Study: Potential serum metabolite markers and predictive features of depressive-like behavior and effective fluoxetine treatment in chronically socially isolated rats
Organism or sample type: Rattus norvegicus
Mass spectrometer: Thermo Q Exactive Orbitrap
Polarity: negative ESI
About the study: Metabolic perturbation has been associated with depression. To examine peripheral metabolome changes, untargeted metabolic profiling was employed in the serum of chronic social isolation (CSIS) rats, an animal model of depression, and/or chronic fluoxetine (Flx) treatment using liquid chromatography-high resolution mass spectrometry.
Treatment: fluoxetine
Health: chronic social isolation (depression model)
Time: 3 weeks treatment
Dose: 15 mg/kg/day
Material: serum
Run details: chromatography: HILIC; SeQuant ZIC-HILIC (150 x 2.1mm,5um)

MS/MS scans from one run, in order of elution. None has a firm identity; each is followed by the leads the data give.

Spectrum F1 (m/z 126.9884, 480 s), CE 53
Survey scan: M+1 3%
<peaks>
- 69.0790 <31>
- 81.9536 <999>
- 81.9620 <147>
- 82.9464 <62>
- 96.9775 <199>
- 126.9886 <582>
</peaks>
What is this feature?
Likely inorganic or metal-containing ion. Confidence 0.80.

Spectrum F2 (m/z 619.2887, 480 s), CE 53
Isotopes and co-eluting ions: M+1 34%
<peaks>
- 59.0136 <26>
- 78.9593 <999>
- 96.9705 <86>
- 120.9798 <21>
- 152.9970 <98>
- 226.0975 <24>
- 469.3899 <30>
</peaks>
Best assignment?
Tentatively the lipid LPI 20:4 (C29H49O12P, [M-H]-). Confidence 0.56.
Assigned peaks: 78.9593: O3P-; 96.9705: H2O4P-; 152.9970: C3H6O5P-

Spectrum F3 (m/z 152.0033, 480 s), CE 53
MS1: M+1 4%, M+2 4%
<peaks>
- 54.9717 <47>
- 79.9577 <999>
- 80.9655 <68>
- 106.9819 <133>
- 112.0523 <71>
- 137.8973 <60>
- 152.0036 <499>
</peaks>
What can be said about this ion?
Likely inorganic or metal-containing ion. Confidence 0.80.

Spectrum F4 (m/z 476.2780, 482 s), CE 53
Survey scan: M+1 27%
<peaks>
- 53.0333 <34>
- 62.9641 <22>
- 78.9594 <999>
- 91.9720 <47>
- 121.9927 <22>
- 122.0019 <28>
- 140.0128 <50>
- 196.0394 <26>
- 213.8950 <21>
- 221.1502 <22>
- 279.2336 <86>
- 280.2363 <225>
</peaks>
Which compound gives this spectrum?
Likely the lipid LPE 18:2 (C23H44NO7P, [M-H]-). This scan alone may not settle the call. Confidence 0.76.
Assigned peaks: 78.9594: O3P-; 140.0128: C2H7NO4P-; 279.2336: C18H31O2-

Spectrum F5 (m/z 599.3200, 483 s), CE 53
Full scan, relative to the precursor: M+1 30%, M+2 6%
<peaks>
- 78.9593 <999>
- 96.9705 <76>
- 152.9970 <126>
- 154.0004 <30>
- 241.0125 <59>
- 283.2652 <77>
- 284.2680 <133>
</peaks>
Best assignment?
Tentatively the lipid LPI 18:0 (C27H53O12P, [M-H]-). Confidence 0.55.
Assigned peaks: 78.9593: O3P-; 96.9705: H2O4P-; 152.9970: C3H6O5P-; 241.0125: C6H10O8P-; 283.2652: C18H35O2-

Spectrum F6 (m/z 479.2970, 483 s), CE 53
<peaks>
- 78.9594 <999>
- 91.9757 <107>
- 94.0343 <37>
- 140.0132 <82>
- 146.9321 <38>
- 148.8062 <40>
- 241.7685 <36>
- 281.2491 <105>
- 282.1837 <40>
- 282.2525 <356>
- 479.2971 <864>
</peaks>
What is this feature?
Tentatively the lipid LPE 18:1 (C23H46NO7P, [M-H]-). What was isolated is the M+1 isotope of that ion. Confidence 0.57.

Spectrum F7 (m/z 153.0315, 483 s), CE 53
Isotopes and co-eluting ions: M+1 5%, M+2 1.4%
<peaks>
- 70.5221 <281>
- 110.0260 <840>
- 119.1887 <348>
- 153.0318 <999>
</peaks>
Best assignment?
Likely inorganic or metal-containing ion. This scan alone may not settle the call. Confidence 0.78.

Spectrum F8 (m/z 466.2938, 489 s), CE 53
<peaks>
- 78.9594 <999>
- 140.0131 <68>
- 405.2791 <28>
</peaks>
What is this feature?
C22H45NO7P-; most likely C22H46NO7P as [M-H]-. No structure assigned. Class: Glycerophospholipids. This scan alone may not settle the call. Confidence 0.73. The spectrum may be mixed.
Assigned peaks: 78.9594: O3P-; 140.0131: C2H7NO4P-

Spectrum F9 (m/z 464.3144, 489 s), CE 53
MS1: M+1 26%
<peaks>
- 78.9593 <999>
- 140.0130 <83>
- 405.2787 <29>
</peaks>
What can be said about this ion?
Likely the lipid LPE O-18:1 (C23H48NO6P, [M-H]-). This scan alone may not settle the call. Confidence 0.75.
Assigned peaks: 78.9593: O3P-; 140.0130: C2H7NO4P-

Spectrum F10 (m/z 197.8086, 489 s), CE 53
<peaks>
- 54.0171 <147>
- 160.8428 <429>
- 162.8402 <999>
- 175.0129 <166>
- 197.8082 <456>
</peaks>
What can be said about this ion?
Likely inorganic or metal-containing ion. Confidence 0.65.

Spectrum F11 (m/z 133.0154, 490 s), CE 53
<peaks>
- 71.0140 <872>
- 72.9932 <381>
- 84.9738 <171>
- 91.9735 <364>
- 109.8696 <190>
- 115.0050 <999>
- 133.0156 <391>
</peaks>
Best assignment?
Mass differences fit H2O to 115.0050. Formula: undetermined. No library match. The spectrum may be mixed.

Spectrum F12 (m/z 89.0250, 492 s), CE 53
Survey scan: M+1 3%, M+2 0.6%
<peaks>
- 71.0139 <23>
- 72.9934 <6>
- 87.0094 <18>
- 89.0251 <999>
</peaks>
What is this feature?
C3H5O3-; most likely C3H6O3 as [M-H]-. No structure assigned. Confidence 0.84.
Assigned peaks: 71.0139: C3H3O2- (loss of H2O); 72.9934: C2HO3- (loss of CH4); 89.0251: C3H5O3- precursor
Possible structures for C3H6O3 [M-H]- (probability): Lactic acid, CC(O)C(=O)O: 0.12; 1,1-dihydroxypropan-2-one, CC(=O)C(O)O: 0.08; Dihydroxyacetone, O=C(CO)CO: 0.06; prop-2-ene-1,1,2-triol, C=C(O)C(O)O: 0.05; 3,3-dihydroxypropanal, O=CCC(O)O: 0.04; other: 0.65

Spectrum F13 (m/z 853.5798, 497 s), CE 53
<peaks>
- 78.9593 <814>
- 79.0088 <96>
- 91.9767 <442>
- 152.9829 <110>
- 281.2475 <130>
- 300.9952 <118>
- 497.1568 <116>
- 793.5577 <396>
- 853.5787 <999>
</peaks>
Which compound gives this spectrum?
Best ion formula, uncertain: C47H83NO10P-. What was isolated is the M+1 isotope of that ion.

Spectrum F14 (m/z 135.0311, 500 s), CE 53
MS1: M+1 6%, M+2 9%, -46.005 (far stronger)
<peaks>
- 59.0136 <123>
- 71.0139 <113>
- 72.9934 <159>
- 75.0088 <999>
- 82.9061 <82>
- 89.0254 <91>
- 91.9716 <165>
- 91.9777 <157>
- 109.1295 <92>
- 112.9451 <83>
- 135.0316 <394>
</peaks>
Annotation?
Best ion formula, uncertain: C5H3N4O-. This scan alone may not settle the call. Some main peaks are unassigned, so the spectrum may be mixed.

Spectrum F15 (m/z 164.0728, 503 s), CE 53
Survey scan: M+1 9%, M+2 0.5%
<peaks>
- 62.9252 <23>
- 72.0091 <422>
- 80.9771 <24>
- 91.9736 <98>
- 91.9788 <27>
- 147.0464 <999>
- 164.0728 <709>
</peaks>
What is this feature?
Mass differences fit NH3 to 147.0464. Formula: undetermined. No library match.

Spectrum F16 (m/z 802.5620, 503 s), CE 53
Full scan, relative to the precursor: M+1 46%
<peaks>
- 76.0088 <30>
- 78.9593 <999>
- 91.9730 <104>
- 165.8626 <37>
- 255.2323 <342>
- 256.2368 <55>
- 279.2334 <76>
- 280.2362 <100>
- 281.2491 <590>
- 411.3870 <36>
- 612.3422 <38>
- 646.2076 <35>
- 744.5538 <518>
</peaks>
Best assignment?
C43H81NO10P-; most likely C42H80NO8P as [M+HCOO]-. No structure assigned. Class: Glycerophospholipids. This scan alone may not settle the call. Confidence 0.79.
Assigned peaks: 78.9593: O3P-; 279.2334: C18H31O2-; 281.2491: C18H33O2-

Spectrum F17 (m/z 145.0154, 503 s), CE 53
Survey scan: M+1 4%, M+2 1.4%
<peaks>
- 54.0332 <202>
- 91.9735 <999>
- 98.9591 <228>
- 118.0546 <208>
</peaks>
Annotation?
Likely inorganic or metal-containing ion. Confidence 0.65.

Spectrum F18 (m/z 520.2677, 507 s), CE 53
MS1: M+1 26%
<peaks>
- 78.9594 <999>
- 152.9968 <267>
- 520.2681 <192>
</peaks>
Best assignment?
C24H43NO9P-; most likely C24H44NO9P as [M-H]-. No structure assigned. Class: Glycerophospholipids. Confidence 0.74.
Assigned peaks: 78.9594: O3P-; 152.9968: C3H6O5P-; 520.2681: C24H43NO9P- precursor

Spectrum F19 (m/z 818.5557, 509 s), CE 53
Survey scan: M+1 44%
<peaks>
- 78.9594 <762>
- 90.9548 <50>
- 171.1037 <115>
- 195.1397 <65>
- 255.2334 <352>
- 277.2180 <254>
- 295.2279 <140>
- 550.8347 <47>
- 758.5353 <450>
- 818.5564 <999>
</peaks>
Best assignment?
Tentatively the lipid PC 34:2;O (C42H80NO9P, [M+HCOO]-). Confidence 0.68.
Assigned peaks: 78.9594: O3P-; 171.1037: C9H15O3-; 195.1397: C12H19O2-; 255.2334: C16H31O2-; 277.2180: C18H29O2-; 295.2279: C18H31O3-; 758.5353: C41H77NO9P- (loss of C2H4O2); 818.5564: C43H81NO11P- precursor

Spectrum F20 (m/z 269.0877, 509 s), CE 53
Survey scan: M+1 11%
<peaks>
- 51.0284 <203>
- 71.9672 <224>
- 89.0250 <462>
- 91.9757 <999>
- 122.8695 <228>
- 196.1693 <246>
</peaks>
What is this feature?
Best ion formula, uncertain: C9H17O9-. This scan alone may not settle the call. Confidence 0.86.
Assigned peaks: 89.0250: C3H5O3-

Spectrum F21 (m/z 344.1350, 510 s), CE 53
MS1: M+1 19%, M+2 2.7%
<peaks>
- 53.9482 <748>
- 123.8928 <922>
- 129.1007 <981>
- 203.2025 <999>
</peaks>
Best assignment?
Best ion formula, uncertain: C15H22NO8-. This scan alone may not settle the call. Some main peaks are unassigned, so the spectrum may be mixed.

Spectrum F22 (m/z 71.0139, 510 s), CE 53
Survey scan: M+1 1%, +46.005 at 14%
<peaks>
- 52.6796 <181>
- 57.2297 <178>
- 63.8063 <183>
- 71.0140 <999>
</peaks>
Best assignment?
Best ion formula, uncertain: C3H3O2-. This ion alone may not settle the call.
